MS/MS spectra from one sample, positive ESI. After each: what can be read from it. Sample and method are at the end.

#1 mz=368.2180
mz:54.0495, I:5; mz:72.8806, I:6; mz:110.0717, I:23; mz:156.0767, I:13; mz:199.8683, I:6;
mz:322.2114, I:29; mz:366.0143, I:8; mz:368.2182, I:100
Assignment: The ion is C18H30N3O5+. A better scan would help confirm this. Eluted at 2.3 min.

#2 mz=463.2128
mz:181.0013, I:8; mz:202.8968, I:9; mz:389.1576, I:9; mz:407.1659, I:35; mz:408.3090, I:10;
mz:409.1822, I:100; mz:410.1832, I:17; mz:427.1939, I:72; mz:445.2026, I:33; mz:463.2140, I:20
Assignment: Mass differences fit H2O to 445.2026, 2 H2O to 427.1939, 3 H2O to 409.1822. Formula candidates: C16H35N2O13+, score 0.37. Eluted at 5.0 min.

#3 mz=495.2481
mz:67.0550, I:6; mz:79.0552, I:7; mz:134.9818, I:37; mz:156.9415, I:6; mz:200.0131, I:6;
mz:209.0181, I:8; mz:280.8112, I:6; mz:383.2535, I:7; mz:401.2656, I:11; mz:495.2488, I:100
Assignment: Ion C24H41NaO7P+, likely [M+Na]+ of C24H41O7P; structure open. Likely class: Glycerophospholipids. A better scan would help confirm this. Confidence 0.91. Eluted at 6.6 min.
Possible structures for C24H41O7P [M+Na]+ (probability): 15% CCCCCC=CCC=CCC=CCC=CCCCC(=O)OCC(O)COP(=O)(O)OC (in silico); 4% CCCCCC=CCC=CCC=CCC=CCCCC(=O)OC(CO)COP(=O)(O)OC (in silico); 81% none of these
Annotated peaks: 495.2488: precursor; 401.2656: C23H38NaO4+ (loss of CH3O3P); 209.0181: C4H11NaO6P+; 134.9818: CH5NaO4P+; 79.0552: C6H7+; 67.0550: C5H7+

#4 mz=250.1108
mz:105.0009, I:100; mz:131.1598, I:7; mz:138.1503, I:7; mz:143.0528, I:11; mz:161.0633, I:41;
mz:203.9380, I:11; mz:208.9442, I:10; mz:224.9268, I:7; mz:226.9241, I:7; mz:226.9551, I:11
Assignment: Formula candidates: C10H20NO4S+, score 0.25. Eluted at 2.7 min.

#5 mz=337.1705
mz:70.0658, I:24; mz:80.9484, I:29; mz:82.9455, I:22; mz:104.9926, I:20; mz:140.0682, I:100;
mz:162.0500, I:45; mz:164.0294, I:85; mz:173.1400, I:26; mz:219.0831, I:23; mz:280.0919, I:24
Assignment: Tentative composition C12H25N4O7+. A better scan would help confirm this. Eluted at 0.3 min.

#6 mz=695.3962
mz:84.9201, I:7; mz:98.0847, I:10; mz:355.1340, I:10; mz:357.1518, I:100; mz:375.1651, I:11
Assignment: Formula candidates: C32H59N2O14+, score 0.15. Eluted at 6.6 min.

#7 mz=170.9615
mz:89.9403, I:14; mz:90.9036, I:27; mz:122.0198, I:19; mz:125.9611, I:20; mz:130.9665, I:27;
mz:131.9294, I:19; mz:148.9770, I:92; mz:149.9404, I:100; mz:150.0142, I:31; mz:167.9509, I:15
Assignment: Likely inorganic or metal-containing ion. Confidence 0.80. Eluted at 2.0 min.

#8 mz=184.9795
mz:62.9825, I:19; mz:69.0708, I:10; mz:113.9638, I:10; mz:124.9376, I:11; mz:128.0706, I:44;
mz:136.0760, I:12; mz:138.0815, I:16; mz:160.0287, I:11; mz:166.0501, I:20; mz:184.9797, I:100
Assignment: No annotation. Eluted at 0.4 min.

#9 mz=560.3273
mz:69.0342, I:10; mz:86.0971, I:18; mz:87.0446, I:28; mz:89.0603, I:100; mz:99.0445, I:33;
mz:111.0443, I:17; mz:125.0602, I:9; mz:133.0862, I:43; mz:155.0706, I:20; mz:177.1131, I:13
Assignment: Ion C24H50NO13+, likely [M+NH4]+ of C24H46O13; structure open. A better scan would help confirm this. Confidence 0.91. Eluted at 2.8 min.
Annotated peaks: 177.1131: C8H17O4+; 155.0706: C8H11O3+; 133.0862: C6H13O3+; 125.0602: C7H9O2+; 111.0443: C6H7O2+; 99.0445: C5H7O2+; 89.0603: C4H9O2+; 87.0446: C4H7O2+; 69.0342: C4H5O+

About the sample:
Species: Rattus norvegicus
MS platform: Q Exactive
This injection: material: blood plasma; strain: Sprague Dawley; method: C18 reverse phase, positive mode, Q Exactive; extract: methanol-water methanol-water (4:1); treatment: prebiotic diet (GOS and polydextrose); sleep: ad libitum; time: time point 4; latitude and longitude as deposited: 42.06 N, 87.67 W
Dataset: ONR Primary - Stool and Plasma
Accession: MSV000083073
